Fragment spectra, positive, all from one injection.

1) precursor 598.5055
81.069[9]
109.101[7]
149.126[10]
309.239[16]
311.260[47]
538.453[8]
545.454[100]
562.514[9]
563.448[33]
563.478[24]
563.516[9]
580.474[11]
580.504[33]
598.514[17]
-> C35H68NO6+; most likely C35H64O6 as [M+NH4]+. No structure assigned. A better scan would help confirm this. Confidence 0.78. It comes off at 9.7 min.
Candidates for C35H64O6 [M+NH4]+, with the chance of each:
Giganin, CCCCCCCCCCCCCCC(O)C(O)CCC=CCCC(O)CCCCCC(O)CC1=CC(C)OC1=O, p=0.10
CCCCCCCCCCCCC(O)C1CCC(C(O)CCCCCCCCCCC2CC(CC(C)=O)C(=O)O2)O1, p=0.07
Murisolin, CCCCCCCCCCCCC(O)C1CCC(C(O)CCCCCCCCCCC(O)CC2=CC(C)OC2=O)O1, p=0.06
Corossoline, CCCCCCCCCCCCC(O)C1CCC(C(O)CCCCC(O)CCCCCCCC2=CC(C)OC2=O)O1, p=0.04
CCCCCCCCCCCCCCC(O)C1CC(O)C(CCCCCCCCCC(O)CC2=CC(C)OC2=O)O1, p=0.04
not listed, p=0.69

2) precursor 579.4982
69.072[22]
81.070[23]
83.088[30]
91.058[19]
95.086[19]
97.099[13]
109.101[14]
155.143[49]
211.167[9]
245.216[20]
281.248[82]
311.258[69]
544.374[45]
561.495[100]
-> C36H67O5+; most likely C36H66O5 as [M+H]+. No structure assigned. Confidence 0.74. It comes off at 9.7 min.

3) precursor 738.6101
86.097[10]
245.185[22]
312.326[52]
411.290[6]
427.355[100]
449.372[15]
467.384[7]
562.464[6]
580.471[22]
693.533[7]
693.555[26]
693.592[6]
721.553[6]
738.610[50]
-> Precursor loses C2H7N to 693.555. Low-mass fragments fit 86.097 C5H12N+. It comes off at 9.8 min.

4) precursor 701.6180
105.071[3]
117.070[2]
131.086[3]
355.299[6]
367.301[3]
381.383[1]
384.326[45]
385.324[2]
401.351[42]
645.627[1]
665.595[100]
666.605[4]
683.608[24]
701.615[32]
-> [M+H]+ of C44H80N2O4; a weak lead is CCCCCCC(O)CCCCCCCCCCC(=O)NCc1cccc(CNC(=O)CCCCCCCCCCC(O)CCCCCC)c1 or something close to it. Likely class: Fatty Acyls. Confidence 0.55. It comes off at 9.7 min.
Candidates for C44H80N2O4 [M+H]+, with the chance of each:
CCCCCCC(O)CCCCCCCCCCC(=O)NCc1cccc(CNC(=O)CCCCCCCCCCC(O)CCCCCC)c1, p=0.55
CCCCCCC(O)CCCCCCCCCCC(=O)NCc1ccc(CNC(=O)CCCCCCCCCCC(O)CCCCCC)cc1, p=0.05
not listed, p=0.40

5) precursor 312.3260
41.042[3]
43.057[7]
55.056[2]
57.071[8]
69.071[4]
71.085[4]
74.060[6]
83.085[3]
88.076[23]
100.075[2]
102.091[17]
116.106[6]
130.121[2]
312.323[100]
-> Ranked ion formulas (unconfirmed): C20H42NO+ 0.79. Top candidate: [M+H]+ of C20H41NO. Low-mass fragments fit 88.076 C4H10NO+, 74.060 C3H8NO+, 57.071 C4H9+. It comes off at 9.8 min.

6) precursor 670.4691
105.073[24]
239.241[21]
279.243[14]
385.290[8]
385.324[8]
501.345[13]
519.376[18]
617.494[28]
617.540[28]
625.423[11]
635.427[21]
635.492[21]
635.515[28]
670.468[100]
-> No annotation. It comes off at 9.7 min.

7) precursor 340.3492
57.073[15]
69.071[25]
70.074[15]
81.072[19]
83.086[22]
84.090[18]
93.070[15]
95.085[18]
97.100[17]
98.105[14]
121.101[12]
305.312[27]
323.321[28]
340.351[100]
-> Best ion formula, uncertain: C22H44NO+. What was isolated is the M+2 isotope of that ion. It comes off at 9.8 min.

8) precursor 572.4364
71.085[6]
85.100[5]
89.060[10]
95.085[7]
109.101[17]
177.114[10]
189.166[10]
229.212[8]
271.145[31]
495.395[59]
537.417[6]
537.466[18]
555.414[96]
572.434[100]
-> Low-mass fragments fit 109.101 C8H13+, 95.085 C7H11+, 89.060 C4H9O2+. It comes off at 9.9 min.

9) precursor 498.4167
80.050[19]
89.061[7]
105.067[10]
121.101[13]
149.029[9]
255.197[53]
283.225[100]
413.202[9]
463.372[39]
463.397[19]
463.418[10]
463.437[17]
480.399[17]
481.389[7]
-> Best ion formula, uncertain: C29H56NO5+. It comes off at 9.8 min.

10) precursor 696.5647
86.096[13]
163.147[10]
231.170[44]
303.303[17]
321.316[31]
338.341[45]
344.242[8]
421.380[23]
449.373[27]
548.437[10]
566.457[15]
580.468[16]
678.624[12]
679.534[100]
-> C38H74N5O6+; most likely C38H70N4O6 as [M+NH4]+. No structure assigned. Confidence 0.80. It comes off at 9.8 min.

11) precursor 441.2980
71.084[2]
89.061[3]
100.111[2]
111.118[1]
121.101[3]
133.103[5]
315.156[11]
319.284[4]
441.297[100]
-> [M+Na]+ of C26H42O4; a weak lead is Diisononyl phthalate, CC(C)CCCCCCOC(=O)c1ccccc1C(=O)OCCCCCCC(C)C or something close to it. Likely class: Benzene and substituted derivatives. Confidence 0.52. It comes off at 9.7 min.
Candidates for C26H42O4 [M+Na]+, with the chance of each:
Diisononyl phthalate, CC(C)CCCCCCOC(=O)c1ccccc1C(=O)OCCCCCCC(C)C, p=0.52
Bis(3,5,5-trimethylhexyl) phthalate, CC(CCOC(=O)c1ccccc1C(=O)OCCC(C)CC(C)(C)C)CC(C)(C)C, p=0.05
bis(2-ethylheptyl) benzene-1,2-dicarboxylate, CCCCCC(CC)COC(=O)c1ccccc1C(=O)OCC(CC)CCCCC, p=0.03
not listed, p=0.40

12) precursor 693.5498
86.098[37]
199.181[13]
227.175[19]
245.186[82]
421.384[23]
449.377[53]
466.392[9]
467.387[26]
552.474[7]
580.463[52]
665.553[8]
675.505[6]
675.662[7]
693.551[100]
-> Best ion formula, uncertain: C39H73N4O6+. Confidence 0.68. It comes off at 9.8 min.

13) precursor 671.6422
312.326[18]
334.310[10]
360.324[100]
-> Best ion formula, uncertain: C42H84N2NaO2+. Confidence 0.65. It comes off at 9.8 min.
Candidates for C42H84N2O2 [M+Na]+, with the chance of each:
N-[1-(icosanoylamino)ethyl]icosanamide, CCCCCCCCCCCCCCCCCCCC(=O)NC(C)NC(=O)CCCCCCCCCCCCCCCCCCC, p=0.46
not listed, p=0.54

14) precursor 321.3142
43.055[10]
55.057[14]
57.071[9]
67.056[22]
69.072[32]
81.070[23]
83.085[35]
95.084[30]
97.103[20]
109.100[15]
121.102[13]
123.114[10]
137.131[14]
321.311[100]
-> Low-mass fragments fit 121.102 C9H13+, 83.085 C6H11+, 81.070 C6H9+. It comes off at 9.8 min.

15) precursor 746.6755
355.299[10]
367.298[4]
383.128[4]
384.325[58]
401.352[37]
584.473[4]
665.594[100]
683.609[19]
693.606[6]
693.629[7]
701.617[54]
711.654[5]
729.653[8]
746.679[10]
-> Ranked ion formulas (unconfirmed): C46H88N3O4+ 0.35. Precursor loses C2H7N to 701.617. It comes off at 9.7 min.

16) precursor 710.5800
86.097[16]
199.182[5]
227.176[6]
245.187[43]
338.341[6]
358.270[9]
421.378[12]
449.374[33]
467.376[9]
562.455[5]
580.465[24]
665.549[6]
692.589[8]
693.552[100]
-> Best ion formula, uncertain: C39H76N5O6+. Confidence 0.65. It comes off at 9.8 min.

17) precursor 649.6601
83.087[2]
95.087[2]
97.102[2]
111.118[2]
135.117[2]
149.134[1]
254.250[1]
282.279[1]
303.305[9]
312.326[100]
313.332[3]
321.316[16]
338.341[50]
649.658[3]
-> Best ion formula, uncertain: C42H85N2O2+. Confidence 0.62. It comes off at 9.8 min.

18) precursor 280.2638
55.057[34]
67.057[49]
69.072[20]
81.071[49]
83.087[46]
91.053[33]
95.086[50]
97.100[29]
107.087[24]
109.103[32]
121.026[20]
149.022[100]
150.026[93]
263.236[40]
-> Composition C18H34NO+; not identified further. A better scan would help confirm this. Some main peaks are unassigned, so the spectrum may be mixed. It comes off at 9.7 min.

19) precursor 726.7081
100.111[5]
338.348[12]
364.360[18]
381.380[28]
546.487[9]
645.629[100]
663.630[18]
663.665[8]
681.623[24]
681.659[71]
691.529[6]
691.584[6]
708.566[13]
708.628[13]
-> Ranked ion formulas (unconfirmed): C49H92NO2+ 0.41. Low-mass fragments fit 100.111 C6H14N+. It comes off at 9.9 min.

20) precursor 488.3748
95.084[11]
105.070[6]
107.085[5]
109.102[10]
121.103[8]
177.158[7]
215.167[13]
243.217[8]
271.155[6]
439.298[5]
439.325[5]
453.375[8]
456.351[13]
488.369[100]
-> Best ion formula, uncertain: C28H51NNaO4+. Another ion of the same compound would help confirm this. It comes off at 9.7 min.

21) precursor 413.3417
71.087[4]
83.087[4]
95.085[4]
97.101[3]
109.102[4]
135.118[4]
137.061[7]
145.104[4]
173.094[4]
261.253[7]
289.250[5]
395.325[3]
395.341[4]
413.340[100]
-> Best ion formula, uncertain: C28H45O2+. It comes off at 9.7 min.

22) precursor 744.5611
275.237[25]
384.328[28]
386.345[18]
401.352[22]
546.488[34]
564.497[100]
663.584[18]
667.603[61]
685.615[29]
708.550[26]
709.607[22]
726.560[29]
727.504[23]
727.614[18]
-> Probably HexCer 35:2;O4, C41H77NO10, as [M+H]+. It comes off at 9.9 min.

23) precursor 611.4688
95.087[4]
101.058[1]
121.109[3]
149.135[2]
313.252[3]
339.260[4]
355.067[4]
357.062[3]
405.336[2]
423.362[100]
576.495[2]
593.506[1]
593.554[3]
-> Best ion formula, uncertain: C39H63O5+. Confidence 0.70. It comes off at 9.7 min.

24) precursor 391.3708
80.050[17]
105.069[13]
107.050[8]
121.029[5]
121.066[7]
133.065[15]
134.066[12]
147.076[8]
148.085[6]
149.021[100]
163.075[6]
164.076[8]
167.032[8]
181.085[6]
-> Low-mass fragments fit 121.066 C8H9O+, 107.050 C7H7O+, 80.050 C5H6N+. It comes off at 9.8 min.

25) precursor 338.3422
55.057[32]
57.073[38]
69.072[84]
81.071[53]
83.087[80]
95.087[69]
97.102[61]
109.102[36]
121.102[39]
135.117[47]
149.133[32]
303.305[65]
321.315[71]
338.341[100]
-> Composition C22H44NO+; not identified further. Likely class: Fatty Acyls. Confidence 1.00. It comes off at 9.8 min.

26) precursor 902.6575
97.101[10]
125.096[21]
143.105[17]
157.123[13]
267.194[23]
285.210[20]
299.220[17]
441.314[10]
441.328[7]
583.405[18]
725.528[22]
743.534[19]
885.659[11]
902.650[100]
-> Best ion formula, uncertain: C49H92NO13+. Confidence 0.53. It comes off at 9.7 min.

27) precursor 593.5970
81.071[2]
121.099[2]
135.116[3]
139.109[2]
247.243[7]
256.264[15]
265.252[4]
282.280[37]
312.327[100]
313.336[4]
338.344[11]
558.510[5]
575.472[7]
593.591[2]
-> Ranked ion formulas (unconfirmed): C38H77N2O2+ 0.60. Top candidate: [M+H]+ of C38H76N2O2. It comes off at 9.8 min.

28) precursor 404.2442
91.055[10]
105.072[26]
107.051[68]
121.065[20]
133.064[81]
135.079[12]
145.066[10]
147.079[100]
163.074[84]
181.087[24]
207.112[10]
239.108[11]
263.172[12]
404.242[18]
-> C23H34NO5+; most likely C23H33NO5 as [M+H]+. No structure assigned. Confidence 0.87. It comes off at 9.7 min.

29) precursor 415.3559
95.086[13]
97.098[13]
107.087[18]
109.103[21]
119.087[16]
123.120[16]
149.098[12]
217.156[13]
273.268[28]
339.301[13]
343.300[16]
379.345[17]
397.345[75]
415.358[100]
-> Best ion formula, uncertain: C28H47O2+. It comes off at 9.9 min.

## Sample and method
Source given for the study: unidentified soil organisms
Instrument: TripleTOF 5600
Material: soil
Method: positive mode, TripleTOF 5600
Study: Nitrogen deposition soil samples
